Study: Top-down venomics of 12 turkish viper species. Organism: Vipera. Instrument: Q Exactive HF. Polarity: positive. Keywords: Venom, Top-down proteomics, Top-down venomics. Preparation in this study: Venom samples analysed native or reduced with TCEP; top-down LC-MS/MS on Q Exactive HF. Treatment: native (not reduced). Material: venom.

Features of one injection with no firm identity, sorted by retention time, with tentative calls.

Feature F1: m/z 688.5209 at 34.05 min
strong (>30%): 89.0603 [C4H9O2+] 133.0861 [C6H13O3+]
medium (5-30%): 217.1484 217.1565 217.1577 177.1123 [C8H17O4+] 217.1552 303.3306 71.0862 [C5H11+] 57.0706 [C4H9+] 85.1018 [C6H13+] 217.1503 87.0446 [C4H7O2+] 217.1535 217.1520
weak (<5%): 117.0913 [C6H13O2+] 73.0654 [C4H9O+] 74.0971
Result: Ion C34H74NO12+, likely [M+NH4]+ of C34H70O12; structure open. Estimated probability 0.79.
Ranked candidates for C34H70O12 [M+NH4]+: CCCCCCCCCCCCOCCOCCOCCOCCOCCOCCOCCOCCOCCOCCOCCO: 19%; something else: 81%

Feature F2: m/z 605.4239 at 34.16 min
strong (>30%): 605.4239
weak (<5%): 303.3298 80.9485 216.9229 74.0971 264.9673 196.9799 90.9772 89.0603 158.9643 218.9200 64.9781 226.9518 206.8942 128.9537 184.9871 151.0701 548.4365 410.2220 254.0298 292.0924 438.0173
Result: The ion is C30H62NaO10+. Another ion of the same compound would help confirm this.

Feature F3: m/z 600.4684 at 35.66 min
strong (>30%): 89.0603 [C4H9O2+] 133.0862 [C6H13O3+]
medium (5-30%): 217.8958 217.8936 177.1124 [C8H17O4+] 217.9003 74.0971 217.8990 217.9016 303.3291
weak (<5%): 80.9485 217.8918 87.0447 [C4H7O2+]
Result: Ion formula probably C30H66NO10+. This spectrum alone may not be enough to confirm it. Estimated probability 0.75.
Ranked candidates for C30H62O10 [M+NH4]+: Polidocanol, CCCCCCCCCCCCOCCOCCOCCOCCOCCOCCOCCOCCOCCO: 48%; something else: 52%
